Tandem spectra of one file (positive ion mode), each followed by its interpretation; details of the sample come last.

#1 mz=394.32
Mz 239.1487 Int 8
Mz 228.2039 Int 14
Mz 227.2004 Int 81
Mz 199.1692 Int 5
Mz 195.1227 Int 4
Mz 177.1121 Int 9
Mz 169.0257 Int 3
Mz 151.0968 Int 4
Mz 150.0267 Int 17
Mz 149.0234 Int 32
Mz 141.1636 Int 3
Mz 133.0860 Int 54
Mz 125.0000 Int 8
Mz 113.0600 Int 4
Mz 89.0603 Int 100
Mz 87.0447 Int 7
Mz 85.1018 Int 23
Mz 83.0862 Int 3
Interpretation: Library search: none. No confident formula. Fragments with one fitting formula: 89.0603 C4H9O2+, 87.0447 C4H7O2+, 85.1018 C6H13+. Possible markers: 89.0603 (polyethylene glycol unit). It comes off at 24.4 min.

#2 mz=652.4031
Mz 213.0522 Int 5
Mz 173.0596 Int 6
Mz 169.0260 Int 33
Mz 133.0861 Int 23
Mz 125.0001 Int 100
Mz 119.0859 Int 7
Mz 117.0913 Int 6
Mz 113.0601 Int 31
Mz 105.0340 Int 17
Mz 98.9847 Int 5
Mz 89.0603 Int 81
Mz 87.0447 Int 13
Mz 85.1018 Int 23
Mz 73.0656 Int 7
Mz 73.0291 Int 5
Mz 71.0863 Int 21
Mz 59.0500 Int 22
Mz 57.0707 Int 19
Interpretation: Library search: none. No confident formula. Fragments with one fitting formula: 113.0601 C6H9O2+, 89.0603 C4H9O2+, 85.1018 C6H13+. Possible markers: 89.0603 (polyethylene glycol unit). It comes off at 24.4 min.

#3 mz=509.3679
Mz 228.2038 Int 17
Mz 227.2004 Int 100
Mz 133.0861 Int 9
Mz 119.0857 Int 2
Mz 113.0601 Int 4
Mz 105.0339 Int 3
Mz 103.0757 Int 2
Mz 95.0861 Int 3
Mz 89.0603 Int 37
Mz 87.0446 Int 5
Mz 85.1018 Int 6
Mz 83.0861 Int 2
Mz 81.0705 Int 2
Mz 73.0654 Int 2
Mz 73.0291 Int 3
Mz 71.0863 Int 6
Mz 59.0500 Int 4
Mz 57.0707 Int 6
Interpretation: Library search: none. No confident formula. Fragments with one fitting formula: 89.0603 C4H9O2+, 85.1018 C6H13+, 57.0707 C4H9+. Possible markers: 89.0603 (polyethylene glycol unit). It comes off at 24.4 min.

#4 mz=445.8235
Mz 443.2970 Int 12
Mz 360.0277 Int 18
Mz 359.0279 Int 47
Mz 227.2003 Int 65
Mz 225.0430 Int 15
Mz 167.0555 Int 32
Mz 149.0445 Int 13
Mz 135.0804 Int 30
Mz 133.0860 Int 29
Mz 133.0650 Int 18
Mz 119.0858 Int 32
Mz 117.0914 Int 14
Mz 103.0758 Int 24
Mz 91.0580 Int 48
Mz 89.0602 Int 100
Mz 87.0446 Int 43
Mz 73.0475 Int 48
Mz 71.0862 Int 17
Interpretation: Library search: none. No confident formula. Fragments with one fitting formula: 119.0858 C9H11+, 89.0602 C4H9O2+, 87.0446 C4H7O2+. Possible markers: 89.0602 (polyethylene glycol unit). It comes off at 24.4 min.

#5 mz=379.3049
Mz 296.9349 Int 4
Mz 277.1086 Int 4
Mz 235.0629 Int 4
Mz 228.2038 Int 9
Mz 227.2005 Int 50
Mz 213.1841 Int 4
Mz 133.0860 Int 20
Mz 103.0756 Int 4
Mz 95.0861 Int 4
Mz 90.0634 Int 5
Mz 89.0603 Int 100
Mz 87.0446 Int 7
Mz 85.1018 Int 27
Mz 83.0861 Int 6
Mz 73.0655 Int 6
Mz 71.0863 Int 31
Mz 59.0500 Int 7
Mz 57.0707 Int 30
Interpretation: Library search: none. No confident formula. Fragments with one fitting formula: 89.0603 C4H9O2+, 71.0863 C5H11+, 57.0707 C4H9+. Possible markers: 89.0603 (polyethylene glycol unit). It comes off at 24.4 min.

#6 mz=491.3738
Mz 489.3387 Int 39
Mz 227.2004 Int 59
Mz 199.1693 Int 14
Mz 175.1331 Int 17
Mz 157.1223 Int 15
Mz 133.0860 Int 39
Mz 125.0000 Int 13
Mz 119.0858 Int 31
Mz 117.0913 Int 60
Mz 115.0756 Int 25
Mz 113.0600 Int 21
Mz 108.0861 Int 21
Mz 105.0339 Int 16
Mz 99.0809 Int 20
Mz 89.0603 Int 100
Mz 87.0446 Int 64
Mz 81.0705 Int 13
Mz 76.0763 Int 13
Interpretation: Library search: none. No confident formula. Fragments with one fitting formula: 117.0913 C6H13O2+, 89.0603 C4H9O2+, 87.0446 C4H7O2+. Possible markers: 89.0603 (polyethylene glycol unit). It comes off at 24.4 min.

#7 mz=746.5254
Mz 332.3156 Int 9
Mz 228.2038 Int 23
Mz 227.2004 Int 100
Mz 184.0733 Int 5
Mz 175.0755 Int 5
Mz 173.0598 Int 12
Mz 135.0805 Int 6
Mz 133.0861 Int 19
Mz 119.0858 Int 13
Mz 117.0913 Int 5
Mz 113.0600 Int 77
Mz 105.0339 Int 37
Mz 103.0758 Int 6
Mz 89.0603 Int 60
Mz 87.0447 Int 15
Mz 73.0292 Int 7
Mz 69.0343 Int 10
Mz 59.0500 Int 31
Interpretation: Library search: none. No confident formula. Fragments with one fitting formula: 113.0600 C6H9O2+, 89.0603 C4H9O2+, 59.0500 C3H7O+. Possible markers: 89.0603 (polyethylene glycol unit). It comes off at 24.4 min.

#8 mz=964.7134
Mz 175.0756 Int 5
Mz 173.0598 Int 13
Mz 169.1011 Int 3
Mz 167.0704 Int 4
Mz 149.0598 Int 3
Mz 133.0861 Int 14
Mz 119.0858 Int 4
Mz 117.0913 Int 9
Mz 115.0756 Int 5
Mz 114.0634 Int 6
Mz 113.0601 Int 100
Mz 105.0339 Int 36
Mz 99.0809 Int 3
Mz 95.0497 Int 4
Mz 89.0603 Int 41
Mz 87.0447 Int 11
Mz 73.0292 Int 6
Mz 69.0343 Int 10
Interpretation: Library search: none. No confident formula. Fragments with one fitting formula: 113.0601 C6H9O2+, 89.0603 C4H9O2+, 87.0447 C4H7O2+. Possible markers: 89.0603 (polyethylene glycol unit). It comes off at 24.4 min.

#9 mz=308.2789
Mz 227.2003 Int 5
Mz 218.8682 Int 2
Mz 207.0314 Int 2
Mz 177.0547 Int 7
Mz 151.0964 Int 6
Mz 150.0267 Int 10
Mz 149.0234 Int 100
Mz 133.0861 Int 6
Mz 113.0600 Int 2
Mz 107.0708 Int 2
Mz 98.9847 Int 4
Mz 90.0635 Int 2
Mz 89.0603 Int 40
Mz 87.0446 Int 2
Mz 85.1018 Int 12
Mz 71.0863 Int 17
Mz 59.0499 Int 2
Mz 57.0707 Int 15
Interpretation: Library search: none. No confident formula. Fragments with one fitting formula: 89.0603 C4H9O2+, 71.0863 C5H11+, 57.0707 C4H9+. Possible markers: 89.0603 (polyethylene glycol unit). It comes off at 24.4 min.

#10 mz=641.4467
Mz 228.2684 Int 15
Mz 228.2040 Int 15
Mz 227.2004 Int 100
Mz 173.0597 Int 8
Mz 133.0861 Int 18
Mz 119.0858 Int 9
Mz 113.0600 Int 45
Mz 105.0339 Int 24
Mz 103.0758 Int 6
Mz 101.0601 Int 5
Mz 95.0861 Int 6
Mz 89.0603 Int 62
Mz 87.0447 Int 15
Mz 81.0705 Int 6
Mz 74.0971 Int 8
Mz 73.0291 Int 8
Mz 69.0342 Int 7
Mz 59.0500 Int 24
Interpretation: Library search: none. No confident formula. Fragments with one fitting formula: 113.0600 C6H9O2+, 89.0603 C4H9O2+, 59.0500 C3H7O+. Possible markers: 89.0603 (polyethylene glycol unit). It comes off at 24.4 min.

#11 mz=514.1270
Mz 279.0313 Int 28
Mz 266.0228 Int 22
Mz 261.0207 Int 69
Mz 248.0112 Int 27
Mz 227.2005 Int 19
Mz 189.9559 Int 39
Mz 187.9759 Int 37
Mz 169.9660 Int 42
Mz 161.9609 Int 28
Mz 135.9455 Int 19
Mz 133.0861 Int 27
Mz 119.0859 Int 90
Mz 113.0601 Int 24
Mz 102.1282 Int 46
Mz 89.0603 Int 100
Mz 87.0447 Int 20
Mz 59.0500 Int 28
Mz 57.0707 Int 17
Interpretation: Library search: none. No confident formula. Fragments with one fitting formula: 119.0859 C9H11+, 102.1282 C6H16N+, 89.0603 C4H9O2+. Possible markers: 89.0603 (polyethylene glycol unit). It comes off at 24.5 min.

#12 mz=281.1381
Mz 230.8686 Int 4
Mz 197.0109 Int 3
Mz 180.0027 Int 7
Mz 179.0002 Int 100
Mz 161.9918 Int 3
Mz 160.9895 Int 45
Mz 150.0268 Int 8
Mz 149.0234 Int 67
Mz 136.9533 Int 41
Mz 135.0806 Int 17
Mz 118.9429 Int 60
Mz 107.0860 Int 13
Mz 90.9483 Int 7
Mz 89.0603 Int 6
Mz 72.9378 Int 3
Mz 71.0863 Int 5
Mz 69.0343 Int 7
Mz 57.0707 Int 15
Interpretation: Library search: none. No confident formula. Fragments with one fitting formula: 107.0860 C8H11+, 69.0343 C4H5O+, 57.0707 C4H9+. It comes off at 24.5 min.

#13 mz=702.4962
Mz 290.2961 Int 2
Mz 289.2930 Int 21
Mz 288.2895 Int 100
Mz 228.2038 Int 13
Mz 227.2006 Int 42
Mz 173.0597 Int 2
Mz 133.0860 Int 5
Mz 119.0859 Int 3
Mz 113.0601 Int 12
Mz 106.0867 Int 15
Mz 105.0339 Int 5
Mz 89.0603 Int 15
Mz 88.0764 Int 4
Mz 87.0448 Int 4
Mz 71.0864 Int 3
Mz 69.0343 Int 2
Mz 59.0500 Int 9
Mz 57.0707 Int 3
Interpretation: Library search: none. No confident formula. Fragments with one fitting formula: 113.0601 C6H9O2+, 106.0867 C4H12NO2+, 89.0603 C4H9O2+. Possible markers: 89.0603 (polyethylene glycol unit). It comes off at 24.5 min.

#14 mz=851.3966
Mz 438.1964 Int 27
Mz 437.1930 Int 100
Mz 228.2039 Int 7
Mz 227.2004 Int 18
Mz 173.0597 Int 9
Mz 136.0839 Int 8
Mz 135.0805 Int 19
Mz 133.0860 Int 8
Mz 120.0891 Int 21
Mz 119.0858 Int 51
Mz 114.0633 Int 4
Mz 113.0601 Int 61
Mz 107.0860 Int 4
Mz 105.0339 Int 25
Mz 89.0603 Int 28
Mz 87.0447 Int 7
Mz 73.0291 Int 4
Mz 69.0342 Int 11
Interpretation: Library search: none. No confident formula. Fragments with one fitting formula: 119.0858 C9H11+, 113.0601 C6H9O2+, 89.0603 C4H9O2+. Possible markers: 89.0603 (polyethylene glycol unit). It comes off at 24.5 min.

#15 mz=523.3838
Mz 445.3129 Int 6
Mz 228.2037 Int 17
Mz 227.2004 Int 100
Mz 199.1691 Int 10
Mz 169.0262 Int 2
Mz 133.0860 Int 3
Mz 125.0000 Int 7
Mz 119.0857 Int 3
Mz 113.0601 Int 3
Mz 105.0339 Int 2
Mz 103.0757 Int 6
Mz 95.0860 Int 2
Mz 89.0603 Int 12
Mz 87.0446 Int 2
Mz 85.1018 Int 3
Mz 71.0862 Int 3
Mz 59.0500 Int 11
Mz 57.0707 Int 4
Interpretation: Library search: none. No confident formula. Fragments with one fitting formula: 103.0757 C5H11O2+, 89.0603 C4H9O2+, 59.0500 C3H7O+. It comes off at 24.5 min.

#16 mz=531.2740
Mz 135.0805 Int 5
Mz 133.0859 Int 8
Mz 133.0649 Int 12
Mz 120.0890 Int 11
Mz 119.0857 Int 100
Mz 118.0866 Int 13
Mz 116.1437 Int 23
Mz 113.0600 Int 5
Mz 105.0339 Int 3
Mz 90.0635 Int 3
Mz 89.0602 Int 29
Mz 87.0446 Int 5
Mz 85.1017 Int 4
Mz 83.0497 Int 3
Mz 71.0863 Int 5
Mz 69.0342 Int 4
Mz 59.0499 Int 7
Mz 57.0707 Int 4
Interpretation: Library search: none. No confident formula. Fragments with one fitting formula: 119.0857 C9H11+, 116.1437 C7H18N+, 89.0602 C4H9O2+. Possible markers: 89.0602 (polyethylene glycol unit). It comes off at 24.5 min.

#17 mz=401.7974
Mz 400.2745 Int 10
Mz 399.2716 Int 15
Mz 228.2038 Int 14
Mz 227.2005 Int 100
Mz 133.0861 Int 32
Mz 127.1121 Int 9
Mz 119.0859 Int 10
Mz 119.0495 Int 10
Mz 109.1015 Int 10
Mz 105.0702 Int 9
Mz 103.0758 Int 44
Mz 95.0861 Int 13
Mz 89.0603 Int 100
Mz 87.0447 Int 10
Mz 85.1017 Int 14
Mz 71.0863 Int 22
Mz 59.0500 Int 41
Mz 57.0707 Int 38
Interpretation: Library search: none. No confident formula. Fragments with one fitting formula: 103.0758 C5H11O2+, 89.0603 C4H9O2+, 59.0500 C3H7O+. Possible markers: 89.0603 (polyethylene glycol unit). It comes off at 24.5 min.

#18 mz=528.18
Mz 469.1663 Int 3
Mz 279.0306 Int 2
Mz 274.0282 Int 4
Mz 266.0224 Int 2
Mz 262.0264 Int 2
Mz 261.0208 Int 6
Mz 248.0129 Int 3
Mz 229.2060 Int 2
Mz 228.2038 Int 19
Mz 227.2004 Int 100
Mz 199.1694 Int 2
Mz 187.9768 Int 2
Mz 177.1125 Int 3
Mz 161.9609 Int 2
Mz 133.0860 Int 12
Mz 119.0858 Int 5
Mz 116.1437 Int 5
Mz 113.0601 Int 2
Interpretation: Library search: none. No confident formula. Fragments with one fitting formula: 119.0858 C9H11+, 116.1437 C7H18N+. It comes off at 24.5 min.

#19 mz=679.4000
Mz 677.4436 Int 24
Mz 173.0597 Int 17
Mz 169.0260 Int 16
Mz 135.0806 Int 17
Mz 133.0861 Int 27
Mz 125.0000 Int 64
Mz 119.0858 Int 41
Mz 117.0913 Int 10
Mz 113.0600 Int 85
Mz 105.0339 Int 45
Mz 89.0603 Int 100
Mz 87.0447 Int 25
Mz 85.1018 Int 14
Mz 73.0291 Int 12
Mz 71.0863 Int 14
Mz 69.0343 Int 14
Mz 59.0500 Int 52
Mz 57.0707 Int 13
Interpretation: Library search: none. No confident formula. Fragments with one fitting formula: 113.0600 C6H9O2+, 89.0603 C4H9O2+, 59.0500 C3H7O+. Possible markers: 89.0603 (polyethylene glycol unit). It comes off at 24.5 min.

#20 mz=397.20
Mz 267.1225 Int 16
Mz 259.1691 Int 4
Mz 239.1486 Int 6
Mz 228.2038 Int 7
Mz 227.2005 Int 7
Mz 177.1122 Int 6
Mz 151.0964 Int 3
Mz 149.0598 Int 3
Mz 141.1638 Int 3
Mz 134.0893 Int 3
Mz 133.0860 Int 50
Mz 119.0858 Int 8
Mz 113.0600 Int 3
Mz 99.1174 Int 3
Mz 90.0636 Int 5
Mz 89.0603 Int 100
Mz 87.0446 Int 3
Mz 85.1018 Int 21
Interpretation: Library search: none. No confident formula. Fragments with one fitting formula: 119.0858 C9H11+, 89.0603 C4H9O2+, 85.1018 C6H13+. Possible markers: 89.0603 (polyethylene glycol unit). It comes off at 24.5 min.

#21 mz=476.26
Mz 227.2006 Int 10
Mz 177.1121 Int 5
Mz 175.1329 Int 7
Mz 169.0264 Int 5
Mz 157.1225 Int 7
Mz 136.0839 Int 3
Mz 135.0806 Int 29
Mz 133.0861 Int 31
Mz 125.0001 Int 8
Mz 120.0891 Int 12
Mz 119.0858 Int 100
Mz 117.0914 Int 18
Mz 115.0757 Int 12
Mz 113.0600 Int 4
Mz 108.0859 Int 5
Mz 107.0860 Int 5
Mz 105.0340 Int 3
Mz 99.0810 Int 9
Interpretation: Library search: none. No confident formula. Fragments with one fitting formula: 119.0858 C9H11+, 117.0914 C6H13O2+, 115.0757 C6H11O2+. It comes off at 24.5 min.

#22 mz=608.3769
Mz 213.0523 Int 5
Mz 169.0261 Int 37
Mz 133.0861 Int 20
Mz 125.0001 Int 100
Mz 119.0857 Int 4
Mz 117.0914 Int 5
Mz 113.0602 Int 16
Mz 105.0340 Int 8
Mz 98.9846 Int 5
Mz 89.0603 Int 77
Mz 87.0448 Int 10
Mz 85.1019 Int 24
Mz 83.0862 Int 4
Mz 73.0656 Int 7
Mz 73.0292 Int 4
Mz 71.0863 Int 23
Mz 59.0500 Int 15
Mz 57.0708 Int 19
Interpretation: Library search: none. No confident formula. Fragments with one fitting formula: 89.0603 C4H9O2+, 85.1019 C6H13+, 71.0863 C5H11+. Possible markers: 89.0603 (polyethylene glycol unit). It comes off at 24.5 min.

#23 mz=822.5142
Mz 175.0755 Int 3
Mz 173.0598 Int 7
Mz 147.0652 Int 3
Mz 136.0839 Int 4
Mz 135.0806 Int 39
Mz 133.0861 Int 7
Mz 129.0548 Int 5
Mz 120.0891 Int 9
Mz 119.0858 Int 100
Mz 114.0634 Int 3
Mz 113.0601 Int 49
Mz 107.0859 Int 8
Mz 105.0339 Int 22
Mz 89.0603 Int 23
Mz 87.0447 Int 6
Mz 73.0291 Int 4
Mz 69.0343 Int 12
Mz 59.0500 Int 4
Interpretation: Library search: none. No confident formula. Fragments with one fitting formula: 119.0858 C9H11+, 113.0601 C6H9O2+, 89.0603 C4H9O2+. Possible markers: 89.0603 (polyethylene glycol unit). It comes off at 24.5 min.

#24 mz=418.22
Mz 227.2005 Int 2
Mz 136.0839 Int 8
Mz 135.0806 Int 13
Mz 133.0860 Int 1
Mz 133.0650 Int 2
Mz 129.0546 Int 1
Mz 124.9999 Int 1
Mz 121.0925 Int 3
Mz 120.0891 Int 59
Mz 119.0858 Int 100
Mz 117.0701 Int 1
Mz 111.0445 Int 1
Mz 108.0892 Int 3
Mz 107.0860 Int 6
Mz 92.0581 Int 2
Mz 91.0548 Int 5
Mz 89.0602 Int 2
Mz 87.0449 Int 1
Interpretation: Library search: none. No confident formula. Fragments with one fitting formula: 119.0858 C9H11+, 107.0860 C8H11+. It comes off at 24.5 min.

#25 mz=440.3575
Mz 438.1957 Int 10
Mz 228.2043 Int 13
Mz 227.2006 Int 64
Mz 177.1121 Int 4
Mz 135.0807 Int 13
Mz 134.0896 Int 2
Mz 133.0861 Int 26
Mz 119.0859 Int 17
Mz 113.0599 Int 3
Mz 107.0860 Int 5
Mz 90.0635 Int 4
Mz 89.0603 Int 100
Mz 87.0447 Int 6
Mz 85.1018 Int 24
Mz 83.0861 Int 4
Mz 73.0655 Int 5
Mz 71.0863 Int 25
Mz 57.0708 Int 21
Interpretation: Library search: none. No confident formula. Fragments with one fitting formula: 89.0603 C4H9O2+, 85.1018 C6H13+, 71.0863 C5H11+. Possible markers: 89.0603 (polyethylene glycol unit). It comes off at 24.6 min.

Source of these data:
Organism or sample type: Theonella swinhoei
Mass spectrometer: Q Exactive
Preparation in this study: Sponge extracts analysed by LC-MS on a Q Exactive; extraction phases and collision energy settings varied between runs.
Study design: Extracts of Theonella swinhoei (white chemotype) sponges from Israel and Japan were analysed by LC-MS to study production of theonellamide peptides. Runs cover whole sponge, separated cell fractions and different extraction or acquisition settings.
Dataset: Theonella swinhoei (white chemotype)
